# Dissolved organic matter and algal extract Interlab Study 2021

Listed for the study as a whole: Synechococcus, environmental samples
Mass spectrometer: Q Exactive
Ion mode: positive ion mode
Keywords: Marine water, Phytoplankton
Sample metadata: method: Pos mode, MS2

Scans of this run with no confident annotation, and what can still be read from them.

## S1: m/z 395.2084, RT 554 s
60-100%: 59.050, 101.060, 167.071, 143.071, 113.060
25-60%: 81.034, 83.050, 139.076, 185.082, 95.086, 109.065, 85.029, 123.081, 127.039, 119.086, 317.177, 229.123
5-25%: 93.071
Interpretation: Candidate ion formulas, none certain: C21H31O7+ 0.61. Top candidate: [M+H]+ of C21H30O7. Assuming C21H31O7+: main product ions: 317.177 C19H25O4+, 229.123 C15H17O2+, 185.082 C9H13O4+, 167.071 C9H11O3+, 143.071 C7H11O3+, 139.076 C8H11O2+, 127.039 C6H7O3+, 119.086 C9H11+, 113.060 C6H9O2+, 109.065 C7H9O+, 101.060 C5H9O2+, 95.086 C7H11+, 93.071 C7H9+, 85.029 C4H5O2+, 83.050 C5H7O+, 81.034 C5H5O+, 59.050 C3H7O+.

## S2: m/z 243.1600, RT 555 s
60-100%: 95.050 [C6H7O+], 211.133 [C12H19O3+ (CH4O lost)], 193.123 [C12H17O2+ (CH6O2 lost)]
25-60%: 133.102, 183.118, 99.045 [C5H7O2+], 197.133, 107.086 [C8H11+], 62.061, 147.117 [C11H15+ (C2H8O4 lost)], 95.086 [C7H11+], 151.112 [C10H15O+ (C3H8O3 lost)], 109.066 [C7H9O+], 57.071 [C4H9+], 81.071 [C6H9+], 105.071 [C8H9+], 139.076 [C8H11O2+], 123.081
Interpretation: Likely formula C13H22O4 ([M+H]+, ion C13H23O4+).
Chance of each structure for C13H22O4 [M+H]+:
0.10 methyl 8,11-dioxododecanoate, COC(=O)CCCCCCC(=O)CCC(C)=O
0.90 something else

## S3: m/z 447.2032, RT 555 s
60-100%: 236.150
25-60%: 95.086 [C7H11+], 109.066 [C7H9O+], 121.102, 81.071 [C6H9+], 107.086 [C8H11+], 447.199 [C24H31O8+ precursor], 123.081, 93.071 [C7H9+], 133.102, 119.086 [C9H11+], 97.066 [C6H9O+], 109.102 [C8H13+], 69.071 [C5H9+], 147.117 [C11H15+], 83.050 [C5H7O+], 145.102 [C11H13+], 147.081 [C10H11O+]
Interpretation: The ion is C24H31O8+.

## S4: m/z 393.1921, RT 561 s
60-100%: 393.190 [C21H29O7+ precursor], 123.081, 95.086 [C7H11+], 109.102 [C8H13+], 121.102
25-60%: 107.086 [C8H11+], 315.161 [C19H23O4+ (C2H6O3 lost)], 109.065 [C7H9O+], 69.071 [C5H9+], 241.124 [C16H17O2+], 81.071 [C6H9+], 93.071 [C7H9+], 333.172 [C19H25O5+ (C2H4O2 lost)], 157.102 [C12H13+], 133.102, 213.129 [C15H17O+], 255.140 [C17H19O2+], 119.086 [C9H11+]
Interpretation: Tentative composition C21H29O7+.

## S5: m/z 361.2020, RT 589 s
60-100%: 361.202 [C21H29O5+ precursor], 192.102
25-60%: 329.176 [C20H25O4+ (CH4O lost)], 95.086 [C7H11+], 210.114, 107.086 [C8H11+], 109.102 [C8H13+], 121.102, 123.081, 283.170 [C19H23O2+ (C2H6O3 lost)], 119.086 [C9H11+], 301.181 [C19H25O3+ (C2H4O2 lost)], 301.144 [C18H21O4+ (C3H8O lost)], 255.139 [C17H19O2+], 81.071 [C6H9+], 93.071 [C7H9+], 343.191 [C21H27O4+ (H2O lost)], 241.123 [C16H17O2+]
Interpretation: The ion is C21H29O5+.

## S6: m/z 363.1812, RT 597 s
60-100%: 363.179 [C20H27O6+ precursor], 95.086 [C7H11+], 81.071 [C6H9+]
25-60%: 69.071 [C5H9+], 109.102 [C8H13+], 107.086 [C8H11+], 121.102, 109.065 [C7H9O+], 119.086 [C9H11+], 123.081, 285.150 [C18H21O3+ (C2H6O3 lost)], 93.071 [C7H9+], 331.155 [C19H23O5+ (CH4O lost)], 133.102, 159.118 [C12H15+], 135.081 [C9H11O+], 271.134 [C17H19O3+ (C3H8O3 lost)], 137.097 [C9H13O+]
Interpretation: Likely formula C20H26O6 ([M+H]+, ion C20H27O6+).

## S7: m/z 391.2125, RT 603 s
60-100%: 149.024 [C8H5O3+], 391.214 [C22H31O6+ precursor], 123.081, 95.086 [C7H11+], 109.102 [C8H13+], 121.102, 109.065 [C7H9O+], 119.086 [C9H11+], 81.071 [C6H9+]
25-60%: 107.086 [C8H11+], 97.066 [C6H9O+], 69.071 [C5H9+], 93.071 [C7H9+], 105.070 [C8H9+], 135.081 [C9H11O+], 133.102, 151.076 [C9H11O2+], 159.117 [C12H15+]
Interpretation: Likely formula C22H30O6 ([M+H]+, ion C22H31O6+).

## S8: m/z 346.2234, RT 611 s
60-100%: 247.134 [C15H19O3+ (C2H13NO3 lost)], 279.160 [C16H23O4+ (CH9NO2 lost)]
25-60%: 237.149 [C14H21O3+]
5-25%: 265.143 [C15H21O4+ (C2H11NO2 lost)], 95.086 [C7H11+], 205.123, 121.102, 81.071 [C6H9+], 107.086 [C8H11+], 109.102 [C8H13+], 123.081, 280.164, 95.050 [C6H7O+], 133.101, 219.139 [C14H19O2+], 109.066 [C7H9O+], 119.086 [C9H11+], 159.118 [C12H15+]
Interpretation: Likely formula C17H28O6 ([M+NH4]+, ion C17H32NO6+).

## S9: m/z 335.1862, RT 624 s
60-100%: 165.055 [C9H9O3+], 166.059, 335.185 [C19H27O5+ precursor], 123.081, 109.102 [C8H13+]
25-60%: 95.086 [C7H11+], 121.102, 69.071 [C5H9+], 303.160 [C18H23O4+ (CH4O lost)], 107.086 [C8H11+], 139.076 [C8H11O2+], 81.071 [C6H9+], 119.086 [C9H11+], 111.081 [C7H11O+], 133.102, 93.071 [C7H9+], 137.096 [C9H13O+], 123.117 [C9H15+]
Interpretation: Tentative composition C19H27O5+.

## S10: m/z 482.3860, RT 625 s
60-100%: 170.118 [C9H16NO2+]
25-60%: 125.097 [C8H13O+], 107.086 [C8H11+], 482.388 [C28H52NO5+ precursor], 83.087 [C6H11+], 97.102 [C7H13+]
5-25%: 95.086 [C7H11+], 89.061, 135.081 [C9H11O+], 109.102 [C8H13+], 81.071 [C6H9+], 153.091 [C9H13O2+], 57.071 [C4H9+], 123.081, 67.055 [C5H7+], 55.055 [C4H7+], 142.123 [C8H16NO+], 71.087 [C5H11+]
Interpretation: Tentative composition C28H52NO5+. This ion alone may not settle the call.

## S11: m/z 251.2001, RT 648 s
60-100%: 219.137, 173.132 [C13H17+ (C3H10O2 lost)]
25-60%: 191.142, 98.984, 95.086 [C7H11+], 81.070 [C6H9+], 109.101 [C8H13+]
5-25%: 121.101, 107.086 [C8H11+], 251.200 [C16H27O2+ precursor], 131.085 [C10H11+], 145.101, 67.055 [C5H7+], 135.117 [C10H15+], 123.080, 57.071 [C4H9+], 93.070 [C7H9+], 123.117 [C9H15+]
Interpretation: The ion is C16H27O2+.

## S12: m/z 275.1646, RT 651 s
60-100%: 275.164 [C15H24NaO3+ precursor]
25-60%: 95.086 [C7H11+], 133.101, 215.143, 119.086 [C9H11+], 159.117 [C12H15+], 173.132 [C13H17+], 201.128 [C14H17O+ (CH7NaO2 lost)], 107.086 [C8H11+], 121.101, 145.101 [C11H13+], 135.080 [C9H11O+], 257.153 [C15H22NaO2+ (H2O lost)], 81.071 [C6H9+], 215.107
5-25%: 173.096 [C12H13O+], 123.081, 147.117 [C11H15+]
Interpretation: Tentative composition C15H24NaO3+.

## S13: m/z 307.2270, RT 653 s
60-100%: 98.985, 275.165, 95.086 [C7H11+], 109.102 [C8H13+], 307.228 [C19H31O3+ precursor], 81.071 [C6H9+], 121.102, 123.081
25-60%: 69.071 [C5H9+], 107.086 [C8H11+], 83.086 [C6H11+], 97.065 [C6H9O+], 119.086 [C9H11+], 93.071 [C7H9+], 275.201 [C18H27O2+ (CH4O lost)], 123.117 [C9H15+], 67.055 [C5H7+], 149.096 [C10H13O+]
Interpretation: The ion is C19H31O3+.

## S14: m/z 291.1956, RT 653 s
60-100%: 89.060
25-60%: 57.071 [C4H9+], 291.196 [C16H28NaO3+ precursor], 71.086 [C5H11+], 109.102 [C8H13+], 85.102 [C6H13+]
5-25%: 151.097, 95.086 [C7H11+], 121.102, 107.086 [C8H11+], 249.185, 81.071 [C6H9+], 231.138 [C13H20NaO2+ (C3H8O lost)], 93.071 [C7H9+], 69.071 [C5H9+], 123.081, 133.086, 119.086 [C9H11+]
Interpretation: Tentative composition C16H28NaO3+.

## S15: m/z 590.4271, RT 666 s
60-100%: 89.060, 133.086
25-60%: 71.086 [C5H11+], 291.232 [C19H31O2+], 121.065 [C8H9O+]
5-25%: 85.102 [C6H13+], 57.071 [C4H9+], 247.206 [C17H27O+], 95.086 [C7H11+], 109.102 [C8H13+], 177.113, 165.091 [C10H13O2+], 123.081, 573.401 [C31H57O9+ (NH3 lost)], 87.045 [C4H7O2+], 69.071 [C5H9+], 97.065 [C6H9O+], 147.080 [C10H11O+]
Interpretation: Tentatively CCCCCCCCCc1ccc(OCCOCCOCCOCCOCCOCCOCCOCCO)cc1 or a related isomer (C31H56O9, [M+NH4]+). Likely class: Phenol ethers.
Chance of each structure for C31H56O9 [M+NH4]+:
0.42 CCCCCCCCCc1ccc(OCCOCCOCCOCCOCCOCCOCCOCCO)cc1
0.07 CCCCCCC(C)(C)c1ccc(OCCOCCOCCOCCOCCOCCOCCOCCO)cc1
0.03 CCC(C)CCC(CC)c1ccc(OCCOCCOCCOCCOCCOCCOCCOCCO)cc1
0.48 something else

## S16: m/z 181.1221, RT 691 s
60-100%: 123.081, 181.122 [C11H17O2+ precursor], 116.972
25-60%: 121.101, 139.988, 135.117 [C10H15+ (CH2O2 lost)]
5-25%: 107.086 [C8H11+ (C3H6O2 lost)], 93.070 [C7H9+ (C4H8O2 lost)], 163.112 [C11H15O+ (H2O lost)], 139.075 [C8H11O2+ (C3H6 lost)], 95.086 [C7H11+ (C4H6O2 lost)], 67.055 [C5H7+], 97.065 [C6H9O+ (C5H8O lost)], 81.070 [C6H9+], 79.055 [C6H7+], 83.050 [C5H7O+ (C6H10O lost)], 69.071 [C5H9+], 125.060 [C7H9O2+ (C4H8 lost)]
Interpretation: Likely formula C11H16O2 ([M+H]+, ion C11H17O2+).
Chance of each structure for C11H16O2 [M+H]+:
0.10 Dihydroactinidiolide, CC1(C)CCCC2(C)OC(=O)C=C12
0.90 something else

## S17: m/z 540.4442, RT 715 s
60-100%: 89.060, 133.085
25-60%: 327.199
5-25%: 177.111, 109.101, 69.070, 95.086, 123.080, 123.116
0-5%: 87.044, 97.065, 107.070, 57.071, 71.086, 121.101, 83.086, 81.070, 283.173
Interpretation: Low-mass fragments fit 109.101 C8H13+, 95.086 C7H11+, 89.060 C4H9O2+, 69.070 C5H9+. Possible markers: 89.060 (polyethylene glycol unit).

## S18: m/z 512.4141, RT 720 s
60-100%: 89.060 [C4H9O2+], 133.086
25-60%: 327.200, 109.101 [C8H13+]
5-25%: 95.086 [C7H11+], 69.070 [C5H9+], 177.112, 123.117 [C9H15+], 123.080, 121.101, 81.070 [C6H9+], 57.071 [C4H9+], 83.086 [C6H11+], 107.085 [C8H11+], 97.065 [C6H9O+], 71.086 [C5H11+], 97.101 [C7H13+], 109.065 [C7H9O+]
Interpretation: Likely formula C26H54O8 ([M+NH4]+, ion C26H58NO8+). This scan alone may not settle the call.
Chance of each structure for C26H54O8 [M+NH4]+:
0.25 Dodecylheptaglycol, CCCCCCCCCCCCOCCOCCOCCOCCOCCOCCOCCO
0.04 CCCCCCCC(CCCC)OCCOCCOCCOCCOCCOCCOCCO
0.71 something else

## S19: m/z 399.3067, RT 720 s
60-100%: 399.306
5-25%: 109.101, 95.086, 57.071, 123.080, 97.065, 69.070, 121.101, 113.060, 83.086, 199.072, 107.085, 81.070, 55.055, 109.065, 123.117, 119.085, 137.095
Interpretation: Low-mass fragments fit 109.101 C8H13+, 107.085 C8H11+, 95.086 C7H11+, 83.086 C6H11+, 81.070 C6H9+, 69.070 C5H9+, 57.071 C4H9+, 55.055 C4H7+.

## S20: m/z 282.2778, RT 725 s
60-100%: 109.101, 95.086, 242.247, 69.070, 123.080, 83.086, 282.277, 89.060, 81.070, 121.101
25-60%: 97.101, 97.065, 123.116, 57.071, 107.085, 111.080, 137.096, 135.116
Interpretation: Low-mass fragments fit 109.101 C8H13+, 97.101 C7H13+, 95.086 C7H11+, 83.086 C6H11+, 81.070 C6H9+, 69.070 C5H9+, 57.071 C4H9+.

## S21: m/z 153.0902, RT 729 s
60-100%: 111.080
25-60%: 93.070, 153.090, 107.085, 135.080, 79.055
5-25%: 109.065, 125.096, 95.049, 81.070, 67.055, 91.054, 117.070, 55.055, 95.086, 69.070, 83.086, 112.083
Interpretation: Losses from the precursor: H2O to 135.080, C2H2O to 111.080, CH2O2 to 107.085, C2H4O2 to 93.070. Low-mass fragments fit 107.085 C8H11+, 95.086 C7H11+, 93.070 C7H9+, 91.054 C7H7+, 83.086 C6H11+, 81.070 C6H9+, 79.055 C6H7+, 69.070 C5H9+, 67.055 C5H7+, 55.055 C4H7+.

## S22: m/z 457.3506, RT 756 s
60-100%: 457.352 [C24H50NaO6+ precursor]
5-25%: 109.102 [C8H13+], 95.086 [C7H11+], 123.081, 123.117 [C9H15+], 97.065 [C6H9O+], 69.071 [C5H9+], 81.071 [C6H9+], 121.101, 107.086 [C8H11+], 83.086 [C6H11+], 113.060 [C6H9O2+], 109.065 [C7H9O+], 99.045 [C5H7O2+], 137.096 [C9H13O+], 135.117 [C10H15+]
0-5%: 57.071 [C4H9+], 119.086 [C9H11+]
Interpretation: Tentative composition C24H50NaO6+. This ion alone may not settle the call.

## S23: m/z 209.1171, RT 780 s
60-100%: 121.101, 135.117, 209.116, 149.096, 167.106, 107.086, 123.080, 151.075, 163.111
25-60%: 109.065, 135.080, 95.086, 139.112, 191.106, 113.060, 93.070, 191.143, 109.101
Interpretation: Losses from the precursor: C2H2O to 167.106, CH2O2 to 163.111, C2H4O2 to 149.096, C2H2O3 to 135.117. Low-mass fragments fit 109.101 C8H13+, 107.086 C8H11+, 95.086 C7H11+, 93.070 C7H9+.

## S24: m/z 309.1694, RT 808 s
60-100%: 123.081, 109.101
25-60%: 95.086, 121.101, 69.071, 309.168, 107.086, 137.096, 83.086, 123.117, 81.071, 109.065, 125.096
5-25%: 97.065, 113.060, 119.086, 151.112, 93.070
Interpretation: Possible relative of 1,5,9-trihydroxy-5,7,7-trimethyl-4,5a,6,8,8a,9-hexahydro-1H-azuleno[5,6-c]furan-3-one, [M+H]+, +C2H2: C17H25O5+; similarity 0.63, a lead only. Candidate ion formulas, none certain: C17H25O5+ 0.52. Top candidate: [M+H]+ of C17H24O5. Assuming C17H25O5+: fragments: 151.112 C10H15O+, 137.096 C9H13O+, 125.096 C8H13O+, 123.117 C9H15+, 119.086 C9H11+, 113.060 C6H9O2+, 109.101 C8H13+, 109.065 C7H9O+, 107.086 C8H11+, 97.065 C6H9O+, 95.086 C7H11+, 93.070 C7H9+, 83.086 C6H11+, 81.071 C6H9+, 69.071 C5H9+.

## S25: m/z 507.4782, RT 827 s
60-100%: 109.102 [C8H13+], 69.071 [C5H9+], 95.086 [C7H11+], 123.117 [C9H15+]
25-60%: 83.086 [C6H11+], 123.081, 97.065 [C6H9O+], 97.102 [C7H13+], 121.102, 111.081 [C7H11O+], 99.045 [C5H7O2+], 57.071 [C4H9+], 81.071 [C6H9+], 111.117 [C8H15+], 489.473, 151.148 [C11H19+], 137.132 [C10H17+], 137.096 [C9H13O+]
Interpretation: Tentative composition C33H63O3+. This scan alone may not settle the call.
